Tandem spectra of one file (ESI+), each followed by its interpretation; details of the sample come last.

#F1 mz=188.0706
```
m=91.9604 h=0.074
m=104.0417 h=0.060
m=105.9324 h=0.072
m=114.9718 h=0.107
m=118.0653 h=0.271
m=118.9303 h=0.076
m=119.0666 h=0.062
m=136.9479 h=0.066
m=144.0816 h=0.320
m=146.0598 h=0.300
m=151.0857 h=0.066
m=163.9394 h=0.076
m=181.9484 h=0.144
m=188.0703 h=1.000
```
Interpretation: The ion is C11H10NO2+. tR 99 s.

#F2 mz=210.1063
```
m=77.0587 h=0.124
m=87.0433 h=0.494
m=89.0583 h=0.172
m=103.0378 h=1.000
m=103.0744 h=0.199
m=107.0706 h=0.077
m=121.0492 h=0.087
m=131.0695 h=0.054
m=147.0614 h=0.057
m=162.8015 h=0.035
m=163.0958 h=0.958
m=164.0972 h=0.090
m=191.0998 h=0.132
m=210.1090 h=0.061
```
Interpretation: Small ions: 77.0587 C3H9O2+. tR 55 s.

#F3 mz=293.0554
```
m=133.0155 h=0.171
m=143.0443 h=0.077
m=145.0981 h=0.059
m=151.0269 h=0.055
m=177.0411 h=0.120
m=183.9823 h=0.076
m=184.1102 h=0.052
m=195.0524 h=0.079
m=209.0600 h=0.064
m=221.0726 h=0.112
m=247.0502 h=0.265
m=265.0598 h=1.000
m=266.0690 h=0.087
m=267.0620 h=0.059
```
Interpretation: Reads as metal adduct ion. tR 56 s.

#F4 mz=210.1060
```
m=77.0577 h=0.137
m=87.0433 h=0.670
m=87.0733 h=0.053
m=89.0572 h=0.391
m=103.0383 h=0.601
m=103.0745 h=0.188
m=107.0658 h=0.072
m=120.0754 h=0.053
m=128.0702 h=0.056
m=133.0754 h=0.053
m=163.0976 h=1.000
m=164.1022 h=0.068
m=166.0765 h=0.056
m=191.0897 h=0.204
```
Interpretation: Small ions: 133.0754 C8H9N2+, 103.0383 C4H7O3+. tR 53 s.

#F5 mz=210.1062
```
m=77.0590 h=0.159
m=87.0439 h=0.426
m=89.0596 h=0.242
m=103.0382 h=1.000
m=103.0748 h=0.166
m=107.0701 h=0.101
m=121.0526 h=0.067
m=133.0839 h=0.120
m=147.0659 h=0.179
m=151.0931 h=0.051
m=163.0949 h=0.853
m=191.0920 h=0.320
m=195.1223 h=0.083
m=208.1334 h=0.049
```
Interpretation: Small ions: 103.0382 C4H7O3+, 77.0590 C3H9O2+. tR 63 s.

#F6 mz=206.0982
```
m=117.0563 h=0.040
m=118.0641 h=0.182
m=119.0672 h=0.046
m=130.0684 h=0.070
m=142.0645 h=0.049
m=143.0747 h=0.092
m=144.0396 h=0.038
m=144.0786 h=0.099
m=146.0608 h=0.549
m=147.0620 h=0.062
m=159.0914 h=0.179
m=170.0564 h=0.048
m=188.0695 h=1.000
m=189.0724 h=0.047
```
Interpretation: Small ions: 118.0641 C8H8N+. tR 98 s.

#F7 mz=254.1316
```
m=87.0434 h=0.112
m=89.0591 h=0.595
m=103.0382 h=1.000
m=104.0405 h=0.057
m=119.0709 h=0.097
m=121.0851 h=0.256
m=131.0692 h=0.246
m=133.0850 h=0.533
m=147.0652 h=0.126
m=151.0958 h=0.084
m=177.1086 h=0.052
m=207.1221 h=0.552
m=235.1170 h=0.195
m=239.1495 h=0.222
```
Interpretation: Unassigned. tR 114 s.

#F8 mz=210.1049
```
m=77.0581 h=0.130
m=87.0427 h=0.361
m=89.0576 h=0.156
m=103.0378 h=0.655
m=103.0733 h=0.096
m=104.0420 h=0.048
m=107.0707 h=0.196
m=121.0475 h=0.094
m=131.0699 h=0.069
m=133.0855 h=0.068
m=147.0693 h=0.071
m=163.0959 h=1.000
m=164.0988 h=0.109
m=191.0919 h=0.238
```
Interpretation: Unknown. tR 65 s.

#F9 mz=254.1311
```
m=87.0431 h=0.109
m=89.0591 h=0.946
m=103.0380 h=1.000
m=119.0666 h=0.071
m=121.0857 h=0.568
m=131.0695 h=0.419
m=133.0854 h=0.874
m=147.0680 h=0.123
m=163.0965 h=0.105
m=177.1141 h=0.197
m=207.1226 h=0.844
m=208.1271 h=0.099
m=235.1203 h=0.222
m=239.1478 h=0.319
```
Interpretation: No confident match or formula. tR 113 s.

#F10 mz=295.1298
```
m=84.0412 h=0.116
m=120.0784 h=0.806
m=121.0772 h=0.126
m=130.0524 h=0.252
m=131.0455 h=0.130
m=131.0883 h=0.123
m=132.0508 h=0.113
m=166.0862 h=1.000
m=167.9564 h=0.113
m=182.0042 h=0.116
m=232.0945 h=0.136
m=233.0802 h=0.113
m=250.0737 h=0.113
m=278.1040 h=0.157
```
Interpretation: Precursor loses C5H7NO3 to 166.0862. Small ions: 166.0862 C9H12NO2+. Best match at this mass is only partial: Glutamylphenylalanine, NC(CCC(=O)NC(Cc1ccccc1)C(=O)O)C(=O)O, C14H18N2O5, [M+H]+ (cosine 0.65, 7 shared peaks). tR 126 s.

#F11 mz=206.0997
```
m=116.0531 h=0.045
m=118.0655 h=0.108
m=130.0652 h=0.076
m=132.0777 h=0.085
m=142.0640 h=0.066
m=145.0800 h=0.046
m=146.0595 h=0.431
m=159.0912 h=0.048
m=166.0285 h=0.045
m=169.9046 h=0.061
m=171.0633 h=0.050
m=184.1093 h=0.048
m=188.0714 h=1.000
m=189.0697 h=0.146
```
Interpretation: Best ion formula, uncertain: C11H13N2O2+. What was isolated is the M+1 isotope of that ion. tR 95 s.

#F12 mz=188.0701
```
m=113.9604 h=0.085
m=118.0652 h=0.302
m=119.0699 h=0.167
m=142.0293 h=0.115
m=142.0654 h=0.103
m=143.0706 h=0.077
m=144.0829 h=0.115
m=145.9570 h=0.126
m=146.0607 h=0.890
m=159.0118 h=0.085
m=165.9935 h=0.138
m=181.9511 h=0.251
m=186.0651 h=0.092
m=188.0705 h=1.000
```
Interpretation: The ion is C11H10NO2+. tR 98 s.

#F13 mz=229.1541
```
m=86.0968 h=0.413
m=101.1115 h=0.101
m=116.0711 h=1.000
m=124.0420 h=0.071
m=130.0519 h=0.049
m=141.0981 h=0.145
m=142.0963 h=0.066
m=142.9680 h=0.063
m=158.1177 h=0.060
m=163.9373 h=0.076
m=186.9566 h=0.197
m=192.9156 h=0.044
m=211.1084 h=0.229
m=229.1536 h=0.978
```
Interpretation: [M+H]+ of C11H20N2O3; a weak lead is H-Ile-Pro-OH, CCC(C)C(N)C(=O)N1CCCC1C(=O)O or something close to it. tR 120 s.
Peak formulas, by exact mass: m/z 229.1536 C11H21N2O3+ (precursor); m/z 158.1177 C8H16NO2+; m/z 116.0711 C5H10NO2+; m/z 86.0968 C5H12N+
Chance of each structure for C11H20N2O3 [M+H]+: H-Ile-Pro-OH, CCC(C)C(N)C(=O)N1CCCC1C(=O)O: 0.36; Leucylproline, CC(C)CC(N)C(=O)N1CCCC1C(=O)O: 0.10; not listed: 0.54

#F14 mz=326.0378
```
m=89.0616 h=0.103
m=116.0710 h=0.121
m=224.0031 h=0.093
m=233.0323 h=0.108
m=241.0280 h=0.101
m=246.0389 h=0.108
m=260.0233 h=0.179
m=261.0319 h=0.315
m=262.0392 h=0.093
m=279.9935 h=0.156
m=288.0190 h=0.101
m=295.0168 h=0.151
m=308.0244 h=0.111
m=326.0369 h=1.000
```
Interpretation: Likely Urothion, CSc1c(C(O)CO)sc2nc3nc(N)[nH]c(=O)c3nc12 (C11H11N5O3S2, [M+H]+). tR 128 s.

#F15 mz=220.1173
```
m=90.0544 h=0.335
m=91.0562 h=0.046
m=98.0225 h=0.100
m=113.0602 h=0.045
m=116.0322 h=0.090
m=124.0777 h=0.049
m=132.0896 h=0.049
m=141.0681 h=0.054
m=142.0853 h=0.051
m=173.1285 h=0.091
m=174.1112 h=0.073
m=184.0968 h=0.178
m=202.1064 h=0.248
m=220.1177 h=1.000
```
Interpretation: Likely pantothenic acid, CC(C)(CO)C(O)C(=O)NCCC(=O)O (C9H17NO5, [M+H]+). Likely class: Organooxygen compounds. A better scan would help confirm this. tR 53 s.
Peak formulas, by exact mass: m/z 220.1177 C9H18NO5+ (precursor); m/z 202.1064 C9H16NO4+; m/z 184.0968 C9H14NO3+; m/z 174.1112 C8H16NO3+; m/z 142.0853 C7H12NO2+; m/z 113.0602 C6H9O2+; m/z 98.0225 C4H4NO2+; m/z 90.0544 C3H8NO2+
Chance of each structure for C9H17NO5 [M+H]+: pantothenic acid, CC(C)(CO)C(O)C(=O)NCCC(=O)O: 0.86; not listed: 0.14

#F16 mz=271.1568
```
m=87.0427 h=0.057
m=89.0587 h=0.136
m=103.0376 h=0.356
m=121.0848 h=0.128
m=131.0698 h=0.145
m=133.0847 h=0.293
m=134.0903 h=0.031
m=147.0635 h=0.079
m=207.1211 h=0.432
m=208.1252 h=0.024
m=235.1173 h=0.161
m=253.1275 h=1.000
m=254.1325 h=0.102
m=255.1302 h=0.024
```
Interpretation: Small ions: 121.0848 C5H13O3+. tR 117 s.

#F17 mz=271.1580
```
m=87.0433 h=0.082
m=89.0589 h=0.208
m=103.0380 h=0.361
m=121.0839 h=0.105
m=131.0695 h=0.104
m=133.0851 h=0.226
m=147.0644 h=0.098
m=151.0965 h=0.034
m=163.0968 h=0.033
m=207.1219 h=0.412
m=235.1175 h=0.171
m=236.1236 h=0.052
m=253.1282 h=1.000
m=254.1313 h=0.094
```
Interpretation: Unknown. tR 118 s.

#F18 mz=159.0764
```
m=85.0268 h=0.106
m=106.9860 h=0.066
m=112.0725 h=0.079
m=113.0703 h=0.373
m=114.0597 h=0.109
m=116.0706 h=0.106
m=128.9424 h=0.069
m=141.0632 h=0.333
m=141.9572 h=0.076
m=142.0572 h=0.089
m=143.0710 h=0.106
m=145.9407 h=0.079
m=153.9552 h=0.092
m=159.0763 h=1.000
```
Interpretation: Likely formula C6H10N2O3 ([M+H]+, ion C6H11N2O3+). tR 35 s.

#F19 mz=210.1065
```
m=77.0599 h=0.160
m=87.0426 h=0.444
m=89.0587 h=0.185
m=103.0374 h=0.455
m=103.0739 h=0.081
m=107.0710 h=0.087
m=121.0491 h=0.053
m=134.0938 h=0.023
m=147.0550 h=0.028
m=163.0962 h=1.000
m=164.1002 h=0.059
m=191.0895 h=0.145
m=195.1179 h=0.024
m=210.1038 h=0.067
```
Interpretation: No confident match or formula. tR 64 s.

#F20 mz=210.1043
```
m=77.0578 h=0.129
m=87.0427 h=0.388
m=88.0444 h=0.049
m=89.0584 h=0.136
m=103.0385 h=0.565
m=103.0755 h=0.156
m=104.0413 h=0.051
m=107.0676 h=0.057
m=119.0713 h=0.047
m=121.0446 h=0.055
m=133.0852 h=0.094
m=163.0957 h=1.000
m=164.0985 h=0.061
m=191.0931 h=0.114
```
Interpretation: No annotation. tR 58 s.

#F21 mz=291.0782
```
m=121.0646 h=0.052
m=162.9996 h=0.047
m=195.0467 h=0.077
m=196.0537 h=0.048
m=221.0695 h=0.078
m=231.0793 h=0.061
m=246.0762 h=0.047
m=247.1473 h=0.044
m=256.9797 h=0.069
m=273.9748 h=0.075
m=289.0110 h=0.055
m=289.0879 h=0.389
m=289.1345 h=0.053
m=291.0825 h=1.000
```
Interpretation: Small ions: 121.0646 C8H9O+. tR 113 s.

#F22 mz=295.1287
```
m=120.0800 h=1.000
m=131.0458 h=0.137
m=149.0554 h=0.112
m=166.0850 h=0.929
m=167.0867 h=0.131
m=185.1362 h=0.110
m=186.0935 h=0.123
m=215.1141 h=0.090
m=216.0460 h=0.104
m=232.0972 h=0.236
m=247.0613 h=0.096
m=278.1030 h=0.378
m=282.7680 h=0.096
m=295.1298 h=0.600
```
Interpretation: Precursor loses C5H7NO3 to 166.0850. Small ions: 120.0800 C8H10N+. tR 128 s.

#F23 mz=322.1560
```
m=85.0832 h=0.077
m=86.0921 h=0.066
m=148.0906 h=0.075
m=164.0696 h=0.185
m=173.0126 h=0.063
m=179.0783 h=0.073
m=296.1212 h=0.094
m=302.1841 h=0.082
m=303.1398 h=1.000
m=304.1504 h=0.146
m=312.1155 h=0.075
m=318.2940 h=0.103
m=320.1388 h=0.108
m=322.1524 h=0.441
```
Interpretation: Best ion formula, uncertain: C19H20N3O2+. A better scan would help confirm this. tR 125 s.

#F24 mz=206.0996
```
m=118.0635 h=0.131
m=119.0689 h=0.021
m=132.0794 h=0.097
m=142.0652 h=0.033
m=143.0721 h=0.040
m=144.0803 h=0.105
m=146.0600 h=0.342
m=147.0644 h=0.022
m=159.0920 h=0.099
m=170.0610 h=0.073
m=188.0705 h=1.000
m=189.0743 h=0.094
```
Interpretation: Likely Tryptophan, NC(Cc1c[nH]c2ccccc12)C(=O)O (C11H12N2O2, [M+H]+). Likely class: Indoles and derivatives. What was isolated is the M+1 isotope of that ion. tR 102 s.

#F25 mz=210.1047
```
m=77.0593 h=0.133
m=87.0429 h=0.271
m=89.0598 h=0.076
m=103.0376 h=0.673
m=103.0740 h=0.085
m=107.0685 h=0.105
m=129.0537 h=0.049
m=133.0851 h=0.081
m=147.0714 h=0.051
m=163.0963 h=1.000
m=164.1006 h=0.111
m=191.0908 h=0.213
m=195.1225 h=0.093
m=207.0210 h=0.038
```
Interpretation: Unassigned. tR 58 s.

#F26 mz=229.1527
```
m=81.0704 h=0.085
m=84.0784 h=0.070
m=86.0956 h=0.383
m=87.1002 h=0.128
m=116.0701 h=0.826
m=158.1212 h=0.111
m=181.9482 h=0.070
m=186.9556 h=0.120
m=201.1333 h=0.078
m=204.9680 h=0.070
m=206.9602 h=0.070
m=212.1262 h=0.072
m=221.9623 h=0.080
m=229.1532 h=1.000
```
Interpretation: Small ions: 116.0701 C5H10NO2+, 86.0956 C5H12N+. tR 121 s.

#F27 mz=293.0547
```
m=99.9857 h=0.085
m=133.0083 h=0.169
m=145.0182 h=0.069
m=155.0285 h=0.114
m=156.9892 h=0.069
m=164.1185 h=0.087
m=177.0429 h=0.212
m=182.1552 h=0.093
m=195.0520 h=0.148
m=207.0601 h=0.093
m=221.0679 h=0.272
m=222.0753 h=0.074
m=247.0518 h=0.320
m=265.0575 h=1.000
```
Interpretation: Best ion formula, uncertain: C16H9N2O4+. A better scan would help confirm this. tR 54 s.

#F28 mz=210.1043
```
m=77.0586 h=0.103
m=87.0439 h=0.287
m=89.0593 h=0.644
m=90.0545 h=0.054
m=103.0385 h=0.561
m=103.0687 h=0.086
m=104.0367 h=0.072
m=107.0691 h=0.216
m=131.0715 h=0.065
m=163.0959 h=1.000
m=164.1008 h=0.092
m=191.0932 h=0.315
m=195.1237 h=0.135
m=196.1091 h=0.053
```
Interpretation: Not annotated. tR 56 s.

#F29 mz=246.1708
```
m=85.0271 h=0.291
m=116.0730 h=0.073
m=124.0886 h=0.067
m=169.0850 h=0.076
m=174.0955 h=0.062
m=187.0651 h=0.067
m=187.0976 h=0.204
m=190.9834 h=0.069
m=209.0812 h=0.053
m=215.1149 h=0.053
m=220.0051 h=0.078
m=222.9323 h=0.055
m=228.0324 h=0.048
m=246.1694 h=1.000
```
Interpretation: The ion is C12H24NO4+. A better scan would help confirm this. tR 123 s.

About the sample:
Organism: Homo sapiens
Mass spectrometer: maXis impact HD
Preparation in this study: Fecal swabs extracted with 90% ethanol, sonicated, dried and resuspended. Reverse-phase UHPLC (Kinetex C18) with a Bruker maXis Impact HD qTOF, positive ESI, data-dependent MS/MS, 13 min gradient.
Material: stool (fecal swab)
Method: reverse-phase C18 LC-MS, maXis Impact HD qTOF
Extract: 90% ethanol-water
Title: American Gut Phase 1 - Metabolomics
Repository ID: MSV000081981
